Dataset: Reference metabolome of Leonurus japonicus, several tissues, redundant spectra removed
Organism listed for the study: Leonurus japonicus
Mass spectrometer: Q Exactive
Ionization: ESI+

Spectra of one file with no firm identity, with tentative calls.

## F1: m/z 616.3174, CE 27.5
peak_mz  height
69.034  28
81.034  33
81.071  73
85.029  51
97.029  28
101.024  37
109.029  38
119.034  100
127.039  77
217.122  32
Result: Small ions: 127.039 C6H7O3+, 119.034 C4H7O4+, 109.029 C6H5O2+, 101.024 C4H5O3+, 97.029 C5H5O2+, 85.029 C4H5O2+, 81.071 C6H9+, 81.034 C5H5O+. No formula scored well. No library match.

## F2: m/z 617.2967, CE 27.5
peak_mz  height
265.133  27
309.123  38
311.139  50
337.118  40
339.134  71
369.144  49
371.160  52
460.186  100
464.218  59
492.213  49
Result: No formula scored well. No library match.

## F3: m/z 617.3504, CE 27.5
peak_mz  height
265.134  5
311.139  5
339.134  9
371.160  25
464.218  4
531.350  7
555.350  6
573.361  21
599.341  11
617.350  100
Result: Neutral losses: H2O to 599.341, CO2 to 573.361, C3H2O3 to 531.350. No formula scored well. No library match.

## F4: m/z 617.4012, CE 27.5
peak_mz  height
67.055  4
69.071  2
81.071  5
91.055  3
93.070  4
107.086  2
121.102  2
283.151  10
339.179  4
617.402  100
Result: C34H58NaO8+; most likely C34H58O8 as [M+Na]+. No structure assigned. Confidence 0.75.
Peaks:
m/z 617.402 C34H58NaO8+ precursor
m/z 339.179 C16H28NaO6+
m/z 283.151 C13H24NaO5+
m/z 121.102 C9H13+
m/z 107.086 C8H11+
m/z 93.070 C7H9+
m/z 91.055 C7H7+
m/z 81.071 C6H9+
m/z 69.071 C5H9+
m/z 67.055 C5H7+

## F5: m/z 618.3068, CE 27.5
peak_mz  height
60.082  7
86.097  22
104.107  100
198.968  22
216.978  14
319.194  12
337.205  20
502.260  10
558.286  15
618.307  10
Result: Neutral losses: C2H4O2 to 558.286. Small ions: 104.107 C5H14NO+, 86.097 C5H12N+. Possible markers: 104.107 (choline), 86.097 (leucine or isoleucine immonium). No formula scored well. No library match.

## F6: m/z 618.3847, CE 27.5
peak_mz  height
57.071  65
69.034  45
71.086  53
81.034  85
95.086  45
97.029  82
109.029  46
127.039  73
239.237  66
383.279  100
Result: Tentative composition C31H56NO11+. Confidence 0.58.
Peaks:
m/z 383.279 C22H39O5+
m/z 239.237 C16H31O+
m/z 127.039 C6H7O3+
m/z 109.029 C6H5O2+
m/z 97.029 C5H5O2+
m/z 95.086 C7H11+
m/z 81.034 C5H5O+
m/z 71.086 C5H11+
m/z 69.034 C4H5O+
m/z 57.071 C4H9+

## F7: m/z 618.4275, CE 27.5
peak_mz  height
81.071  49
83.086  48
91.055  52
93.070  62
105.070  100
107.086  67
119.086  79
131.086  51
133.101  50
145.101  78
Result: Small ions: 145.101 C11H13+, 133.101 C10H13+, 131.086 C10H11+, 119.086 C9H11+, 107.086 C8H11+, 105.070 C8H9+, 93.070 C7H9+, 91.055 C7H7+, 81.071 C6H9+. Possible markers: 91.055 (benzyl or tropylium). No formula scored well. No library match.

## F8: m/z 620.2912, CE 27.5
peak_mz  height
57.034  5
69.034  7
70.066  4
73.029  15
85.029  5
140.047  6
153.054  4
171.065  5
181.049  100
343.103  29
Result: Tentative composition C28H46NO14+. Confidence 0.64.
Peaks:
m/z 343.103 C15H19O9+
m/z 181.049 C9H9O4+
m/z 171.065 C8H11O4+
m/z 153.054 C8H9O3+
m/z 85.029 C4H5O2+
m/z 73.029 C3H5O2+
m/z 69.034 C4H5O+
m/z 57.034 C3H5O+

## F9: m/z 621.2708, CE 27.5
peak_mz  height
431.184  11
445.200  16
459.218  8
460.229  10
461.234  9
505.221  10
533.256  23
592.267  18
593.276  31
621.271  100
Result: Neutral losses: CO to 593.276, C6H10O5 to 459.218. Candidate ion formulas, none certain: C36H37N4O6+ (score 0.09, explains 96%). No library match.

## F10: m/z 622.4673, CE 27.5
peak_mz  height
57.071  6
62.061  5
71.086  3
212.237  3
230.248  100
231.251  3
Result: Candidate ion formulas, none certain: C36H64NO7+ (score 0.58, explains 58%). Assuming C36H64NO7+: fragment formulas: 230.248 C14H32NO+, 62.061 C2H8NO+, 57.071 C4H9+. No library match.

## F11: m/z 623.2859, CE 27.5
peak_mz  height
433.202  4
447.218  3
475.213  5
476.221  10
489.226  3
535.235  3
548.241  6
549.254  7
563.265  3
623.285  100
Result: Tentative composition C36H39N4O6+. Confidence 0.51.
Peaks:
m/z 623.285 C36H39N4O6+ precursor
m/z 563.265 C34H35N4O4+
m/z 549.254 C35H35NO5+•
m/z 548.241 C33H32N4O4+•
m/z 535.235 C32H31N4O4+

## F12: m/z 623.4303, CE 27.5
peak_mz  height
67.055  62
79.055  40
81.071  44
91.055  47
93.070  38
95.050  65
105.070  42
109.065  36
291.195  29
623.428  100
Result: Small ions: 109.065 C7H9O+, 105.070 C8H9+, 95.050 C6H7O+, 93.070 C7H9+, 91.055 C7H7+, 81.071 C6H9+. Possible markers: 91.055 (benzyl or tropylium). No formula scored well. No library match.

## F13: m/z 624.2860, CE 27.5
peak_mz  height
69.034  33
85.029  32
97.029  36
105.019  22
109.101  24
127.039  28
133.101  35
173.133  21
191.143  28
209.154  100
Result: [M+NH4]+ of C27H42O15; a weak lead is CC(CCC1C(CO)=CC(=O)CC1(C)C)OC1OC(COC(=O)CC(=O)O)C(O)C(O)C1OC1OCC(O)(CO)C1O or something close to it. Confidence 0.51.
Chance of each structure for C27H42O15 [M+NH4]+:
CC(CCC1C(CO)=CC(=O)CC1(C)C)OC1OC(COC(=O)CC(=O)O)C(O)C(O)C1OC1OCC(O)(CO)C1O, p=23%
none of these, p=77%
Peaks:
m/z 209.154 C13H21O2+
m/z 191.143 C13H19O+
m/z 173.133 C13H17+
m/z 133.101 C10H13+
m/z 127.039 C6H7O3+
m/z 109.101 C8H13+
m/z 105.019 C3H5O4+
m/z 97.029 C5H5O2+
m/z 85.029 C4H5O2+
m/z 69.034 C4H5O+

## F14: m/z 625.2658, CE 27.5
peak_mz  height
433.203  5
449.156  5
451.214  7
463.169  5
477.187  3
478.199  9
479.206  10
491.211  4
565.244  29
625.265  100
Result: C35H37N4O7+; most likely C35H36N4O7 as [M+H]+. No structure assigned. Confidence 0.76.
Chance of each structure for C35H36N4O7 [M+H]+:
CC1=C(CCC(=O)O)C2=CC3=NC(=Cc4[nH]c(c(=C(C)O)c4C)=CC4=NC(=CC1=N2)C(CCC(=O)O)=C4C)C(C)=C3CCC(=O)O, p=11%
none of these, p=89%
Peaks:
m/z 625.265 C35H37N4O7+ precursor
m/z 565.244 C33H33N4O5+
m/z 491.211 C32H29NO4+•
m/z 478.199 C26H28N3O6+
m/z 451.214 C28H27N4O2+

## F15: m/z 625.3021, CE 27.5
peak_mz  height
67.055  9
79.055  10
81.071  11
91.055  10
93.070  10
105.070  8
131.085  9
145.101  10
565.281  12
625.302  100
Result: Neutral losses: C2H4O2 to 565.281. Small ions: 145.101 C11H13+, 131.085 C10H11+, 105.070 C8H9+, 93.070 C7H9+, 91.055 C7H7+, 81.071 C6H9+. Possible markers: 91.055 (benzyl or tropylium). Candidate ion formulas, none certain: C35H45O10+ (score 0.23, explains 85%); C30H50NaO10S+ (score 0.17, explains 85%). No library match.

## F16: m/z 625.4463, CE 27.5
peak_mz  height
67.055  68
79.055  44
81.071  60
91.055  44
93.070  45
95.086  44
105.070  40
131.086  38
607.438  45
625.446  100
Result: Tentative composition C39H61O6+. Confidence 0.81.
Peaks:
m/z 625.446 C39H61O6+ precursor
m/z 607.438 C39H59O5+
m/z 131.086 C10H11+
m/z 105.070 C8H9+
m/z 95.086 C7H11+
m/z 93.070 C7H9+
m/z 91.055 C7H7+
m/z 81.071 C6H9+
m/z 79.055 C6H7+
m/z 67.055 C5H7+

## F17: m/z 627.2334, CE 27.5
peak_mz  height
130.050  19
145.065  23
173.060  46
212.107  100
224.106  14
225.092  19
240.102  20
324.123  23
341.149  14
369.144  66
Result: Small ions: 130.050 C5H8NO3+. Candidate ion formulas, none certain: C27H39N4O11S+ (score 0.22, explains 96%). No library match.

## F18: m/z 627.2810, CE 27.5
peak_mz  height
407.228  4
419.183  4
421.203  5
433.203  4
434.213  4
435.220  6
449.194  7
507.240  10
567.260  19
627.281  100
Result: C35H39N4O7+; most likely C35H38N4O7 as [M+H]+. No structure assigned. Likely class: Tetrapyrroles and derivatives. Confidence 0.81.
Chance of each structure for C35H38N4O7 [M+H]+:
CCC1c2cc3[nH]c4c(c3C)C(=O)C(O)(C(=O)OC)c4c3nc(cc4[nH]c(cc(n2)C1C)c(C(C)=O)c4C)C(C)C3CCC(=O)O, p=29%
CC(=O)c1c(C)c2[nH]c1=Cc1[nH]c(c(CCC(=O)O)c1C)C=c1[nH]c(c(CCC(=O)O)c1C)=Cc1[nH]c(c(C)c1CCC(=O)O)C=2 (in silico), p=3%
none of these, p=68%
Peaks:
m/z 627.281 C35H39N4O7+ precursor
m/z 567.260 C33H35N4O5+
m/z 507.240 C31H31N4O3+
m/z 449.194 C25H27N3O5+•
m/z 434.213 C30H28NO2+
m/z 433.203 C28H25N4O+
m/z 419.183 C21H27N2O7+

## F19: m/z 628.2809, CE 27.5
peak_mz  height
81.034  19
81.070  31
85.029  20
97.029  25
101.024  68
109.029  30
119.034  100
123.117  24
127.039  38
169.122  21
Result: Tentative composition C26H46NO16+. Confidence 0.65.
Peaks:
m/z 169.122 C10H17O2+
m/z 127.039 C6H7O3+
m/z 123.117 C9H15+
m/z 119.034 C4H7O4+
m/z 109.029 C6H5O2+
m/z 101.024 C4H5O3+
m/z 97.029 C5H5O2+
m/z 85.029 C4H5O2+
m/z 81.070 C6H9+
m/z 81.034 C5H5O+

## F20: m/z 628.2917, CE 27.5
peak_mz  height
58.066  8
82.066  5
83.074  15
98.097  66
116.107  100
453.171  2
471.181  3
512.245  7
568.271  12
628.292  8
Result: Neutral losses: C2H4O2 to 568.271. Small ions: 116.107 C6H14NO+, 98.097 C6H12N+. Candidate ion formulas, none certain: C37H42NO8+ (score 0.21, explains 85%). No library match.

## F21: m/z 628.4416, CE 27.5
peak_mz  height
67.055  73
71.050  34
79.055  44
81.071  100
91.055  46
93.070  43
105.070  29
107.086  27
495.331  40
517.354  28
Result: Small ions: 107.086 C8H11+, 105.070 C8H9+, 93.070 C7H9+, 91.055 C7H7+, 81.071 C6H9+, 79.055 C6H7+. Possible markers: 91.055 (benzyl or tropylium). No formula scored well. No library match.

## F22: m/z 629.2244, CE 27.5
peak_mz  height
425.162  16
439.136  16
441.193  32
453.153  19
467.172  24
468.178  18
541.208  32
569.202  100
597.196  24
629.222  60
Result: Tentative composition C33H33N4O9+. Confidence 0.59.
Peaks:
m/z 629.222 C33H33N4O9+ precursor
m/z 569.202 C31H29N4O7+
m/z 541.208 C30H29N4O6+
m/z 468.178 C24H26N3O7+
m/z 467.172 C27H23N4O4+
m/z 453.153 C23H23N3O7+•
m/z 441.193 C26H25N4O3+
m/z 425.162 C25H21N4O3+

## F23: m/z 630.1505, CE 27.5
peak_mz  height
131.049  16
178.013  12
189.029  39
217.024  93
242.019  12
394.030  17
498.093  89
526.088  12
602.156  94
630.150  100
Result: Neutral losses: CO to 602.156. No formula scored well. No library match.

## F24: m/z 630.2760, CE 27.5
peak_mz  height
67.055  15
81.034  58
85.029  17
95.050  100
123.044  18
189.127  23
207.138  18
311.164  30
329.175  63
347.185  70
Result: Tentative composition C29H44NO14+. Confidence 0.84.
Peaks:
m/z 347.185 C20H27O5+
m/z 329.175 C20H25O4+
m/z 311.164 C20H23O3+
m/z 207.138 C13H19O2+
m/z 189.127 C13H17O+
m/z 123.044 C7H7O2+
m/z 95.050 C6H7O+
m/z 85.029 C4H5O2+
m/z 81.034 C5H5O+
m/z 67.055 C5H7+

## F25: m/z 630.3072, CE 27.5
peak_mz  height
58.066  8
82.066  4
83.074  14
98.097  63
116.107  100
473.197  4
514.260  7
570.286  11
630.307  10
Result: Neutral losses: C2H4O2 to 570.286. Small ions: 116.107 C6H14NO+, 98.097 C6H12N+. Candidate ion formulas, none certain: C37H44NO8+ (score 0.22, explains 80%). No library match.

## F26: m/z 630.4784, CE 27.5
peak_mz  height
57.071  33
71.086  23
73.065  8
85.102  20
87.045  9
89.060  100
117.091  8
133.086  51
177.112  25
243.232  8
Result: [M+NH4]+ of C31H64O11; a weak lead is CCCCCCCCCCCOCCOCCOCCOCCOCCOCCOCCOCCOCCOCCO or something close to it. Likely class: Organooxygen compounds. Confidence 0.60.
Chance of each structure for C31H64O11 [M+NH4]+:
CCCCCCCCCCCOCCOCCOCCOCCOCCOCCOCCOCCOCCOCCO, p=60%
none of these, p=40%
Peaks:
m/z 243.232 C15H31O2+
m/z 177.112 C8H17O4+
m/z 133.086 C6H13O3+
m/z 117.091 C6H13O2+
m/z 89.060 C4H9O2+
m/z 87.045 C4H7O2+
m/z 85.102 C6H13+
m/z 73.065 C4H9O+
m/z 71.086 C5H11+
m/z 57.071 C4H9+

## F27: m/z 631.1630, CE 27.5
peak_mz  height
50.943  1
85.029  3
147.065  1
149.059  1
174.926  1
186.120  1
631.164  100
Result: Tentative composition C28H32NaO15+. Confidence 0.73.
Peaks:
m/z 631.164 C28H32NaO15+ precursor
m/z 149.059 C9H9O2+
m/z 147.065 C6H11O4+
m/z 85.029 C4H5O2+

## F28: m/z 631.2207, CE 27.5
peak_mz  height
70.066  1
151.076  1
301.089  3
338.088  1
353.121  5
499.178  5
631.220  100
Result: [M+Na]+ of C26H40O16; a weak lead is COc1cc(CCOC2OC(CO)C(O)C(OC3OC(C)C(O)C(O)C3OC3OCC(O)C(O)C3O)C2O)ccc1O or something close to it. Likely class: Organooxygen compounds. Confidence 0.52.
Chance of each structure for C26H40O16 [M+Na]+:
COc1cc(CCOC2OC(CO)C(O)C(OC3OC(C)C(O)C(O)C3OC3OCC(O)C(O)C3O)C2O)ccc1O, p=13%
none of these, p=87%
Peaks:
m/z 631.220 C26H40NaO16+ precursor
m/z 353.121 C15H22NaO8+
m/z 301.089 C11H18NaO8+
m/z 151.076 C9H11O2+

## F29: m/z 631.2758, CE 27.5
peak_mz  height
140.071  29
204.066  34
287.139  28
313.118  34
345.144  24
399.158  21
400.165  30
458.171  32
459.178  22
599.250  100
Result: [M+H]+ of C34H38N4O8; a weak lead is C=CC1=C(C)C(=Cc2[nH]c(C3c4[nH]c(CC5NC(=O)C(C)=C5CCO)c(C)c4C(=O)C3C(=O)OC)c(CCC(=O)O)c2C)NC1=O or something close to it. Likely class: Tetrapyrroles and derivatives. Confidence 0.51.
Chance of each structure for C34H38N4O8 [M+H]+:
C=CC1=C(C)C(=Cc2[nH]c(C3c4[nH]c(CC5NC(=O)C(C)=C5CCO)c(C)c4C(=O)C3C(=O)OC)c(CCC(=O)O)c2C)NC1=O, p=38%
C=CC1=C(C)C(c2[nH]c(C3c4[nH]c(Cc5[nH]c(C=O)c(C)c5CCO)c(C)c4C(=O)C3C(=O)OC)c(CCC(=O)O)c2C)NC1=O, p=6%
none of these, p=56%
Peaks:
m/z 599.250 C33H35N4O7+
m/z 459.178 C23H27N2O8+
m/z 458.171 C26H24N3O5+
m/z 400.165 C24H22N3O3+
m/z 399.158 C24H21N3O3+•
m/z 345.144 C18H21N2O5+
m/z 313.118 C17H17N2O4+
m/z 287.139 C16H19N2O3+
m/z 204.066 C11H10NO3+
m/z 140.071 C7H10NO2+

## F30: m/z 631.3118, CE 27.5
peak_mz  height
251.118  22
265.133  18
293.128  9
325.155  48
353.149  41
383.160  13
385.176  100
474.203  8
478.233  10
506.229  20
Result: Tentative composition C35H43N4O7+. Confidence 0.58.
Peaks:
m/z 506.229 C28H32N3O6+
m/z 478.233 C27H32N3O5+
m/z 474.203 C27H28N3O5+
m/z 385.176 C21H25N2O5+
m/z 383.160 C21H23N2O5+
m/z 353.149 C20H21N2O4+
m/z 325.155 C19H21N2O3+
m/z 293.128 C18H17N2O2+
m/z 265.133 C17H17N2O+
m/z 251.118 C16H15N2O+
